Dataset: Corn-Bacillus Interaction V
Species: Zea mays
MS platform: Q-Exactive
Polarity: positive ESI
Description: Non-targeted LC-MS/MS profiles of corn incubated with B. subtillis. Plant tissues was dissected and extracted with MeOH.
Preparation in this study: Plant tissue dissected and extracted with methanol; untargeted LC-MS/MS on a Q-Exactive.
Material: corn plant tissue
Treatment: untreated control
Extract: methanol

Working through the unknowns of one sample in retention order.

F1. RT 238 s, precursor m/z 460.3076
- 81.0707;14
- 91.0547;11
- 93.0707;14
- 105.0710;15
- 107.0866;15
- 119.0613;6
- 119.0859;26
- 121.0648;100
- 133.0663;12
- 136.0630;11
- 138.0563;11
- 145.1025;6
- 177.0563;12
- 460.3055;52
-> Ion formula probably C27H42NO5+. Estimated probability 0.69.
Peaks: 460.3055: C27H42NO5+ (precursor) | 177.0563: C13H7N+• | 121.0648: C8H9O+ | 119.0859: C9H11+ | 107.0866: C8H11+ | 93.0707: C7H9+ | 91.0547: C7H7+ | 81.0707: C6H9+

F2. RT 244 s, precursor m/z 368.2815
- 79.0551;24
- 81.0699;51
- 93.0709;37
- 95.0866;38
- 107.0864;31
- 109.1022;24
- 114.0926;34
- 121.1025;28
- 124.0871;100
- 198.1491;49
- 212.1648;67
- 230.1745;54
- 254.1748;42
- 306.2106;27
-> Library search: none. No formula scored well. Low-mass fragments fit 109.1022 C8H13+, 107.0864 C8H11+, 93.0709 C7H9+, 81.0699 C6H9+, 79.0551 C6H7+.

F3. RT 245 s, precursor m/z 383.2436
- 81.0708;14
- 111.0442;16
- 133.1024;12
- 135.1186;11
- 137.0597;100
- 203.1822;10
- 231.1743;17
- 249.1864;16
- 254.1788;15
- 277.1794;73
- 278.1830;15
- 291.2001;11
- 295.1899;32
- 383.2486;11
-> Ion C21H35O6+, likely [M+H]+ of C21H34O6; structure open. A better scan would help confirm this. Estimated probability 0.74.
Peaks: 295.1899: C17H27O4+ loss of C4H8O2 | 277.1794: C17H25O3+ | 249.1864: C16H25O2+ | 231.1743: C16H23O+ | 137.0597: C8H9O2+ | 111.0442: C6H7O2+ | 81.0708: C6H9+

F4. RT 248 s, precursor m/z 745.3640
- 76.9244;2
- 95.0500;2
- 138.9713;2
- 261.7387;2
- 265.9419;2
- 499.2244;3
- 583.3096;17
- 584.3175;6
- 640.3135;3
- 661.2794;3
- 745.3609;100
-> Ion C34H58NaO16+, likely [M+Na]+ of C34H58O16; structure open. This ion alone may not settle the call. Estimated probability 0.70.
Peaks: 745.3609: C34H58NaO16+ (precursor) | 583.3096: C28H48NaO11+ | 95.0500: C6H7O+

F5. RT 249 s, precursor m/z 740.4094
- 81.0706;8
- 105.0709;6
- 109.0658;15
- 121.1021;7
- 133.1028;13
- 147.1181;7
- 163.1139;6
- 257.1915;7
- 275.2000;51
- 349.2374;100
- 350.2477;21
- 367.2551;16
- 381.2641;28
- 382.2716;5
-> Ion formula probably C34H62NO16+. Estimated probability 0.77.
Peaks: 381.2641: C22H37O5+ | 350.2477: C24H32NO+ | 349.2374: C21H33O4+ | 275.2000: C18H27O2+ | 257.1915: C18H25O+ | 109.0658: C7H9O+ | 105.0709: C8H9+ | 81.0706: C6H9+

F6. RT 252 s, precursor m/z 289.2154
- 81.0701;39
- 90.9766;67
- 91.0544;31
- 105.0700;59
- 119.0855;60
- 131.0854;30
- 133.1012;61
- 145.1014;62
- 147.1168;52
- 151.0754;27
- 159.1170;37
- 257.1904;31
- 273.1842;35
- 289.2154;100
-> Ion formula C19H29O2+; adduct and structure open. Estimated probability 1.00.
Peaks: 289.2154: C19H29O2+ (precursor) | 273.1842: C18H25O2+ loss of CH4 | 257.1904: C18H25O+ loss of CH4O | 159.1170: C12H15+ | 151.0754: C9H11O2+ | 147.1168: C11H15+ | 145.1014: C11H13+ | 133.1012: C10H13+ | 131.0854: C10H11+ | 119.0855: C9H11+ | 105.0700: C8H9+ | 91.0544: C7H7+ | 81.0701: C6H9+

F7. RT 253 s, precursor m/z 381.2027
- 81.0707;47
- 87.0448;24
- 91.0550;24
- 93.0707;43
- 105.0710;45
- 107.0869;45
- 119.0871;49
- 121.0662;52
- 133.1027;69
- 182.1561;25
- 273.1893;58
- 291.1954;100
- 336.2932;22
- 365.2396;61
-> Ion formula probably C19H34KO5+. This ion alone may not settle the call.

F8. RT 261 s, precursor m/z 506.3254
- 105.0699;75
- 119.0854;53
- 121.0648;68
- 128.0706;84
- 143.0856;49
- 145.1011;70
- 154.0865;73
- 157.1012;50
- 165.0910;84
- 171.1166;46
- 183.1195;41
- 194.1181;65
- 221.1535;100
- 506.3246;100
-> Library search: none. No formula scored well. Low-mass fragments fit 171.1166 C13H15+, 157.1012 C12H13+, 154.0865 C8H12NO2+, 145.1011 C11H13+, 143.0856 C11H11+, 119.0854 C9H11+, 105.0699 C8H9+.
